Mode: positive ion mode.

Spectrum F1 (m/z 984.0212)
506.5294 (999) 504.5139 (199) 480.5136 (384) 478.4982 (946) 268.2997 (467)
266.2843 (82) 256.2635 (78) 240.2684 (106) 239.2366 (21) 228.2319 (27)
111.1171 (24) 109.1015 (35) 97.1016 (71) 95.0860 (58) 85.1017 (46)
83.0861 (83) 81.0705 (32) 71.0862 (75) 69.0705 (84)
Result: By mass alone: 97.1016 C7H13+, 95.0860 C7H11+, 83.0861 C6H11+, 71.0862 C5H11+, 69.0705 C5H9+. No confident formula. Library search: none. CE 30.

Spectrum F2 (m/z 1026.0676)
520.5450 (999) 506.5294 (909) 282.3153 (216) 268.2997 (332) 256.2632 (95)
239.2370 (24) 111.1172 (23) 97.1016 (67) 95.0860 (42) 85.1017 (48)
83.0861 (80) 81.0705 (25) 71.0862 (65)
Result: By mass alone: 97.1016 C7H13+, 83.0861 C6H11+, 71.0862 C5H11+. No confident formula. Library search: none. CE 30.

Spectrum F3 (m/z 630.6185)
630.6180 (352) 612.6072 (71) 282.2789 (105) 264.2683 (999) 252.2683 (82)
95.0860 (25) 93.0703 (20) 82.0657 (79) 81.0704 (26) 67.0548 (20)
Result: The ion is C42H80NO2+. CE 30.

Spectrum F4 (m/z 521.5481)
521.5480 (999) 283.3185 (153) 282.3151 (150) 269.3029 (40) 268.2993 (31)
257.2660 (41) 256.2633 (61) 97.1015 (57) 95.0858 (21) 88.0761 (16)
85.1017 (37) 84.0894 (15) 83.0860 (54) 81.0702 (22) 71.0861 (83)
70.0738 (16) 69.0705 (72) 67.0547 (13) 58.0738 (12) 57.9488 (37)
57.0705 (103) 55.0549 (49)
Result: Tentative composition C35H70NO+. The selected precursor is its M+1 isotope peak. CE 30.

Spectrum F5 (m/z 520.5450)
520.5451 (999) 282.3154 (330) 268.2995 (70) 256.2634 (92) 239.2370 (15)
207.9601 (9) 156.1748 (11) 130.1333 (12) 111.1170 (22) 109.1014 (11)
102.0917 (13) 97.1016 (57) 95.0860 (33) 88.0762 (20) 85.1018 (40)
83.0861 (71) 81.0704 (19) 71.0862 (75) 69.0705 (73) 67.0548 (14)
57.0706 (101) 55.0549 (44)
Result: Tentative composition C35H70NO+. (p = 0.76). CE 30.
Annotated peaks: 55.0549: C4H7+; 57.0706: C4H9+; 67.0548: C5H7+; 69.0705: C5H9+; 71.0862: C5H11+; 81.0704: C6H9+; 83.0861: C6H11+; 85.1018: C6H13+; 88.0762: C4H10NO+; 95.0860: C7H11+; 97.1016: C7H13+; 111.1170: C8H15+; 239.2370: C16H31O+; 520.5451: C35H70NO+ precursor

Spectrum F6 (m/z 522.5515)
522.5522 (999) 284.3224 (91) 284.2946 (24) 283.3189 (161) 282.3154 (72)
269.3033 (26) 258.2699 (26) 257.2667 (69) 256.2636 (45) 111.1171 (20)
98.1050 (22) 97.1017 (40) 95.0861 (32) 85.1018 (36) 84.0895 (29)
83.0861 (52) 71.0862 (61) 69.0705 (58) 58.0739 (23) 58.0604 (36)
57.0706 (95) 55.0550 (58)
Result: Tentative composition C35H70NO+. The selected precursor is its M+2 isotope peak. CE 30.

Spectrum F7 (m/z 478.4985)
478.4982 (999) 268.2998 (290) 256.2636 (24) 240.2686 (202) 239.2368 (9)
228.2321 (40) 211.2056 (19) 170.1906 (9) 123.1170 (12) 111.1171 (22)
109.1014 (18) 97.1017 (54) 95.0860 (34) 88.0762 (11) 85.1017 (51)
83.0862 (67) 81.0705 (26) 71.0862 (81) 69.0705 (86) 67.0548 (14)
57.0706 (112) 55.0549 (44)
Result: [M+H]+ of C32H63NO; a weak lead is N-[(Z)-hexadec-9-enyl]hexadecanamide, CCCCCCC=CCCCCCCCCNC(=O)CCCCCCCCCCCCCCC or something close to it. (p = 0.51). CE 30.
Possible structures for C32H63NO [M+H]+ (probability): N-[(Z)-octadec-9-enyl]tetradecanamide, CCCCCCCCC=CCCCCCCCCNC(=O)CCCCCCCCCCCCC (0.27); N-[(Z)-hexadec-9-enyl]hexadecanamide, CCCCCCC=CCCCCCCCCNC(=O)CCCCCCCCCCCCCCC (0.14); not listed (0.59)
Annotated peaks: 55.0549: C4H7+; 57.0706: C4H9+; 67.0548: C5H7+; 69.0705: C5H9+; 71.0862: C5H11+; 81.0705: C6H9+; 83.0862: C6H11+; 85.1017: C6H13+; 95.0860: C7H11+; 97.1017: C7H13+; 109.1014: C8H13+; 111.1171: C8H15+; 123.1170: C9H15+; 211.2056: C14H27O+; 228.2321: C14H30NO+; 240.2686: C16H34N+; 256.2636: C16H34NO+; 268.2998: C18H38N+; 478.4982: C32H64NO+ precursor

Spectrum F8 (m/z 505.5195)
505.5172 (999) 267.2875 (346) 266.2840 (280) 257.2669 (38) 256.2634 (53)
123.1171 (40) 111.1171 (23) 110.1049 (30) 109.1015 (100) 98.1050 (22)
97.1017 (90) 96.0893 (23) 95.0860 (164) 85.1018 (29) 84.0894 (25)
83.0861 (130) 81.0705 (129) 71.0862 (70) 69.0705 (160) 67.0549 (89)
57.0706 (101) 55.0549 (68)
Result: Tentative composition C34H66NO+. The selected precursor is its M+1 isotope peak. (p = 0.64). CE 30.

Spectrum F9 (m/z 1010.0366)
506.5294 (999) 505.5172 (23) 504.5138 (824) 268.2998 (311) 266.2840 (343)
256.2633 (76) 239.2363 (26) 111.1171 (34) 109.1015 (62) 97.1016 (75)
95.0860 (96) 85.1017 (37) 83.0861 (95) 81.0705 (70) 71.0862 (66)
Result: By mass alone: 109.1015 C8H13+, 97.1016 C7H13+, 95.0860 C7H11+, 83.0861 C6H11+, 81.0705 C6H9+, 71.0862 C5H11+. No confident formula. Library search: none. CE 30.

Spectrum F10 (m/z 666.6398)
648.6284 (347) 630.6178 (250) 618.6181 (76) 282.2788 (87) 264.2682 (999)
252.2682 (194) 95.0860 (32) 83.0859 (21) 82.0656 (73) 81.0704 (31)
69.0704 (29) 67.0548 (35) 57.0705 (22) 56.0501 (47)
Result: The ion is C42H84NO4+. CE 30.

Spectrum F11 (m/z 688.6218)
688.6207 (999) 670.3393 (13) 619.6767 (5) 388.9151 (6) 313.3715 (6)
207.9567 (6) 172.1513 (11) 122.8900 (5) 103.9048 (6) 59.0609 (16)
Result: The ion is C42H83NNaO4+. Another ion of the same compound would help confirm this. CE 30.

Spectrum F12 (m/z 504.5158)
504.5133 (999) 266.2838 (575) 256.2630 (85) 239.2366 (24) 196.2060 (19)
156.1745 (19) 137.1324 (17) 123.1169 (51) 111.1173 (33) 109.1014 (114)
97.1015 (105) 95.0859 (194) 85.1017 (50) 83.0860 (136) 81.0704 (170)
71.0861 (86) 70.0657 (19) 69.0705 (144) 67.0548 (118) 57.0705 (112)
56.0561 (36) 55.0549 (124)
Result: The ion is C34H66NO+. (p = 0.98). CE 30.
Annotated peaks: 55.0549: C4H7+; 57.0705: C4H9+; 67.0548: C5H7+; 69.0705: C5H9+; 71.0861: C5H11+; 81.0704: C6H9+; 83.0860: C6H11+; 85.1017: C6H13+; 95.0859: C7H11+; 97.1015: C7H13+; 109.1014: C8H13+; 111.1173: C8H15+; 123.1169: C9H15+; 504.5133: C34H66NO+ precursor

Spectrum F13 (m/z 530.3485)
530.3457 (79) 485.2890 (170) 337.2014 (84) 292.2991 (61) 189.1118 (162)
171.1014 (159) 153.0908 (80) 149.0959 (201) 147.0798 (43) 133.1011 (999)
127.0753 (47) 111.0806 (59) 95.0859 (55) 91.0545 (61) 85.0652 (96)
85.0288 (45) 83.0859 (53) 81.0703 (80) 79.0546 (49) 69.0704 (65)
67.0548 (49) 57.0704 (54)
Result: C31H48NO6+; most likely C31H44O6 as [M+NH4]+. No structure assigned. Class: Benzene and substituted derivatives. (p = 0.88). CE 30.
Annotated peaks: 57.0704: C4H9+; 67.0548: C5H7+; 69.0704: C5H9+; 79.0546: C6H7+; 81.0703: C6H9+; 83.0859: C6H11+; 85.0288: C4H5O2+; 85.0652: C5H9O+; 91.0545: C7H7+; 95.0859: C7H11+; 111.0806: C7H11O+; 127.0753: C7H11O2+; 133.1011: C10H13+; 149.0959: C10H13O+; 153.0908: C9H13O2+; 171.1014: C9H15O3+; 189.1118: C9H17O4+; 337.2014: C19H29O5+; 530.3457: C31H48NO6+ precursor

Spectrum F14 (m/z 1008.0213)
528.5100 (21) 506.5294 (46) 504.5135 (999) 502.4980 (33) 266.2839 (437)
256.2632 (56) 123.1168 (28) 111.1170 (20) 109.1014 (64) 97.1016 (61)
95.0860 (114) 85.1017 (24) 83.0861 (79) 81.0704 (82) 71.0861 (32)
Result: The ion is C68H131N2O2+. CE 30.

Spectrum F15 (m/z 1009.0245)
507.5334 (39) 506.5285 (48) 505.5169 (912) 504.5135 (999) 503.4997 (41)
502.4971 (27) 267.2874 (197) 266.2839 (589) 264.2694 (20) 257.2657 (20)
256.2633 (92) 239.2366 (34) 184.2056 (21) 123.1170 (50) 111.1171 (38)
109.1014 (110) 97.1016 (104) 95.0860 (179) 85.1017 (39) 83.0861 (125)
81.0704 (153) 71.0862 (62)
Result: Tentative composition C68H131N2O2+. The selected precursor is its M+1 isotope peak. CE 30.
